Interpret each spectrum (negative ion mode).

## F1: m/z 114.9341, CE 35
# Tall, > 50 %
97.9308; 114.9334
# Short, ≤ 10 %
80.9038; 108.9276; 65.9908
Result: Reads as inorganic or metal-containing ion. Elutes at 6.9 min.

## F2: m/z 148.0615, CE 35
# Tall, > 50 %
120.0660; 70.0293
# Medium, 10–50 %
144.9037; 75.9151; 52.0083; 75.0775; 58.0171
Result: Ion formula probably C5H10NO4-. Elutes at 6.9 min.
Peaks:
- 70.0293 = C3H4NO- (loss of C2H6O3)
- 120.0660 = C4H10NO3- (loss of CO)

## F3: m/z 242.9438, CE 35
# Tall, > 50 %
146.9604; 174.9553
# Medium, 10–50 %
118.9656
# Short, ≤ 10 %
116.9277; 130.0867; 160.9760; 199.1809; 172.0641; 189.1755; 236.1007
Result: Reads as inorganic or metal-containing ion. This scan alone may not settle the call. Elutes at 6.9 min.

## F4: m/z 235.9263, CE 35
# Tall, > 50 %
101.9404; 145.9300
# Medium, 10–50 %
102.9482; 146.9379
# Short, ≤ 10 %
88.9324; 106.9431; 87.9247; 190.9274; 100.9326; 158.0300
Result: Reads as inorganic or metal-containing ion. Elutes at 6.9 min.

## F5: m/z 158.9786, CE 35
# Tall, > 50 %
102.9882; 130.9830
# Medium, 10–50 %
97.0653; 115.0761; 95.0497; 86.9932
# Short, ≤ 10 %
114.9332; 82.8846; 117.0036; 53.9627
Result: Likely magnesium adduct ion: MgC3H3O6-. The spectrum may be mixed. Elutes at 7.0 min.

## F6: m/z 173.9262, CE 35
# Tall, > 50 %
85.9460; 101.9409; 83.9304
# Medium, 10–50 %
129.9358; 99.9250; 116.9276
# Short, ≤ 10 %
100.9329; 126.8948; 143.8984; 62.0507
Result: Reads as inorganic or metal-containing ion. Elutes at 7.0 min.

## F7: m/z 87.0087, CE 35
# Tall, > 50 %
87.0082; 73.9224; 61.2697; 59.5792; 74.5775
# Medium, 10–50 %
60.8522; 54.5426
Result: Ion formula probably C3H3O3-. This scan alone may not settle the call. Some main peaks are unassigned, so the spectrum may be mixed. Elutes at 7.0 min.

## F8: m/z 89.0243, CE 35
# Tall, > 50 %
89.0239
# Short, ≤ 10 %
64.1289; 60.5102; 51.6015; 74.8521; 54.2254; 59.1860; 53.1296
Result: Ion formula C3H5O3-; adduct and structure open. This scan alone may not settle the call. Elutes at 7.0 min.

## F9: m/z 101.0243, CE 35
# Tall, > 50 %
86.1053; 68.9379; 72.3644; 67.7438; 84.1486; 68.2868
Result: Ion formula probably C4H5O3-. May be an in-source fragment. Some main peaks are unassigned, so the spectrum may be mixed. The spectrum may be mixed. Elutes at 7.0 min.

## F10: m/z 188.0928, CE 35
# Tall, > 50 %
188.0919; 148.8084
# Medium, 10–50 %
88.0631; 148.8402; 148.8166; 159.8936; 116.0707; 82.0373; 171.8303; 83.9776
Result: Ion formula C8H14NO4-; adduct and structure open. This scan alone may not settle the call. Some main peaks are unassigned, so the spectrum may be mixed. Elutes at 7.0 min.

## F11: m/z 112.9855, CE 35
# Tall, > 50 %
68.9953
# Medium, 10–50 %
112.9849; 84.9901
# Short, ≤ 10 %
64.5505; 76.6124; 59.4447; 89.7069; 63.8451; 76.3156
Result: [M-H]- of C2HF3O2, probably Trifluoroacetic acid, O=C(O)C(F)(F)F. Elutes at 7.0 min.
Chance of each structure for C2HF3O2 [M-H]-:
- Trifluoroacetic acid, O=C(O)C(F)(F)F (0.81)
- other (0.19)
Peaks:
- 68.9953 = CF3- (loss of CO2)
- 84.9901 = CF3O- (loss of CO)
- 112.9849 = C2F3O2- (precursor)

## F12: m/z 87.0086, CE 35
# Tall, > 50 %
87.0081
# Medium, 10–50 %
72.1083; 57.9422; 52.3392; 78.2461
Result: Ion formula probably C3H3O3-. This scan alone may not settle the call. Some main peaks are unassigned, so the spectrum may be mixed. Elutes at 7.0 min.

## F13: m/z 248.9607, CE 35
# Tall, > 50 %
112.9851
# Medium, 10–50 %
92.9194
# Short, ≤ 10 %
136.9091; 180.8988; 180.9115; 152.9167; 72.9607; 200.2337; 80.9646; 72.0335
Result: Reads as inorganic or metal-containing ion. This scan alone may not settle the call. Elutes at 7.1 min.

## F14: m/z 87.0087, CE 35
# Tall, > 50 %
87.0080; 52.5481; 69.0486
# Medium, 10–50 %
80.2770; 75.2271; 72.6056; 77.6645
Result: Ion formula probably C3H3O3-. This scan alone may not settle the call. Some main peaks are unassigned, so the spectrum may be mixed. Elutes at 7.1 min.

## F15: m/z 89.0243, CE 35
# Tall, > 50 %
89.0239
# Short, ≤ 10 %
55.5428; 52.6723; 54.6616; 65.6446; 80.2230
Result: Ion formula C3H5O3-; adduct and structure open. This scan alone may not settle the call. Elutes at 7.1 min.

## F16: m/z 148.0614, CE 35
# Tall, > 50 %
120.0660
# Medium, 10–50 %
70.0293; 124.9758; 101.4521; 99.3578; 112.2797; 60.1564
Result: Ion formula probably C5H10NO4-. Elutes at 7.2 min.
Peaks:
- 70.0293 = C3H4NO- (loss of C2H6O3)
- 120.0660 = C4H10NO3- (loss of CO)

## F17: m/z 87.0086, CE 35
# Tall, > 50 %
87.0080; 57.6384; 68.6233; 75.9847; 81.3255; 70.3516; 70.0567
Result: Ion formula probably C3H3O3-. This scan alone may not settle the call. Some main peaks are unassigned, so the spectrum may be mixed. Elutes at 7.2 min.

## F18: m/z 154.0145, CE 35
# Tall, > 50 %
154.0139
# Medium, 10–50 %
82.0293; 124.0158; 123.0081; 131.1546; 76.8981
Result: Tentatively 4-Nitrocatechol, O=[N+]([O-])c1ccc(O)c(O)c1 (C6H5NO4, [M-H]-). Elutes at 7.2 min.

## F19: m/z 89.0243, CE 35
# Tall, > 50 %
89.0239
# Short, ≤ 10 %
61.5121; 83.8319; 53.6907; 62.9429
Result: Ion formula C3H5O3-; adduct and structure open. This scan alone may not settle the call. Elutes at 7.2 min.

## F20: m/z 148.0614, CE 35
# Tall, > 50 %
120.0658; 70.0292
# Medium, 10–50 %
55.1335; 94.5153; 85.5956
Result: Ion formula probably C5H10NO4-. Elutes at 7.3 min.
Chance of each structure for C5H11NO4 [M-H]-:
- N-[1,3-dihydroxy-2-(hydroxymethyl)propan-2-yl]formamide, O=CNC(CO)(CO)CO (0.19)
- N-(2,3,4-trihydroxybutyl)formamide, O=CNCC(O)C(O)CO (0.04)
- other (0.77)
Peaks:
- 70.0292 = C3H4NO- (loss of C2H6O3)
- 120.0658 = C4H10NO3- (loss of CO)

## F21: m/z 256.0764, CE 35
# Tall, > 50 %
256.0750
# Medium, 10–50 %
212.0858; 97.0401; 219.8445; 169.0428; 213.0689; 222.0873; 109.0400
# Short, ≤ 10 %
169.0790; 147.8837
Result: Tentatively N=C(CCCC1SCC2NC(=O)NC21)C(=O)O (C10H15N3O3S, [M-H]-). Likely class: Biotin and derivatives. Elutes at 7.3 min.
Chance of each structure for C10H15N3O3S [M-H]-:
- N=C(CCCC1SCC2NC(=O)NC21)C(=O)O (0.53)
- N=C1SC(CCCCC(=O)O)C2NC(=O)NC12 (0.03)
- other (0.44)
Peaks:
- 97.0401 = C4H5N2O- (loss of C6H9NO2S)
- 109.0400 = C5H5N2O- (loss of C5H9NO2S)
- 169.0428 = C7H9N2OS- (loss of C3H5NO2)
- 169.0790 = C8H13N2S- (loss of C2HNO3)
- 212.0858 = C9H14N3OS- (loss of CO2)
- 213.0689 = C9H13N2O2S- (loss of HNCO)
- 222.0873 = C10H12N3O3- (loss of H2S)
- 256.0750 = C10H14N3O3S- (precursor)

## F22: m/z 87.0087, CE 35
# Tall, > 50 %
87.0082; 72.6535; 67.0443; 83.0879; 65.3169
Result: Ion formula C3H3O3-; adduct and structure open. May be an in-source fragment. Some main peaks are unassigned, so the spectrum may be mixed. Elutes at 7.3 min.

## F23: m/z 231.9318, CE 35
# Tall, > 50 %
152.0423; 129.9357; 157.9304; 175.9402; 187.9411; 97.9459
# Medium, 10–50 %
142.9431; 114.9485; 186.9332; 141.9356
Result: Reads as inorganic or metal-containing ion. Elutes at 7.3 min.

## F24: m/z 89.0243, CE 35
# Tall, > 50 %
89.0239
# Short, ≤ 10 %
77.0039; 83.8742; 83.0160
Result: Ion formula C3H5O3-; adduct and structure open. This scan alone may not settle the call. Elutes at 7.3 min.

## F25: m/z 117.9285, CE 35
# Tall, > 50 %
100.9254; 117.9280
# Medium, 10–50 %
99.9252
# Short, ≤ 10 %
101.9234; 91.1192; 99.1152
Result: Reads as inorganic or metal-containing ion. This scan alone may not settle the call. Elutes at 7.3 min.

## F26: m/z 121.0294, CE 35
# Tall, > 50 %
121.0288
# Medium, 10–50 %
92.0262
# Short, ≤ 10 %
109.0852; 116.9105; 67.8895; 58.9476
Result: Likely formula C7H6O2 ([M-H]-, ion C7H5O2-). Elutes at 7.3 min.
Chance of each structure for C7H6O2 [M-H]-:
- 4-hydroxybenzaldehyde, O=Cc1ccc(O)cc1 (0.30)
- 2-Hydroxybenzaldehyde, O=Cc1ccccc1O (0.08)
- other (0.62)
Peaks:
- 92.0262 = C6H4O-•
- 121.0288 = C7H5O2- (precursor)

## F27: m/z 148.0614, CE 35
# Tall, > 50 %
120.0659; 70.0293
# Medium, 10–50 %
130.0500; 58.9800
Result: Ion formula probably C5H10NO4-. Elutes at 7.3 min.
Chance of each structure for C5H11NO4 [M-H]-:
- N-[1,3-dihydroxy-2-(hydroxymethyl)propan-2-yl]formamide, O=CNC(CO)(CO)CO (0.36)
- N-(2,3,4-trihydroxybutyl)formamide, O=CNCC(O)C(O)CO (0.10)
- N-(1,3,4-trihydroxybutan-2-yl)formamide, O=CNC(CO)C(O)CO (0.04)
- other (0.50)
Peaks:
- 70.0293 = C3H4NO- (loss of C2H6O3)
- 120.0659 = C4H10NO3- (loss of CO)
- 130.0500 = C5H8NO3- (loss of H2O)

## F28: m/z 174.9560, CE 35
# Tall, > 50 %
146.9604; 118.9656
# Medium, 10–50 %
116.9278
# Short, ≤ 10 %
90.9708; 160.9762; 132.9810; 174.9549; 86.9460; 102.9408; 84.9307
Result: Likely calcium adduct ion: CaC3H3O6-. Elutes at 7.4 min.

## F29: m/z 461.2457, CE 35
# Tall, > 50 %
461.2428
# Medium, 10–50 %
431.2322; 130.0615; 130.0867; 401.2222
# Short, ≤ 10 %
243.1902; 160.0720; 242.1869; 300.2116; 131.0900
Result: Ion formula C19H34N5O8-; adduct and structure open. What was isolated is the M+1 isotope of that ion. Elutes at 7.4 min.

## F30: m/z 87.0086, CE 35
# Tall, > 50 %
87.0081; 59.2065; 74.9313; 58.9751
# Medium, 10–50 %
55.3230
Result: Ion formula C3H3O3-; adduct and structure open. May be an in-source fragment. Some main peaks are unassigned, so the spectrum may be mixed. Elutes at 7.4 min.

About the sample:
Organism or sample type: Homo sapiens
Acquired on: Thermo Fusion Tribrid Orbitrap
Material: colon biopsy
Treatment: after FMT-AID
Clinical group: ulcerative colitis
This injection: chromatography: Reversed phase; ACQUITY UPLC CSH C18 (100 x 1 mm, 1.7 um); factor: Post-FMT; sample source: Biopsy
Dataset: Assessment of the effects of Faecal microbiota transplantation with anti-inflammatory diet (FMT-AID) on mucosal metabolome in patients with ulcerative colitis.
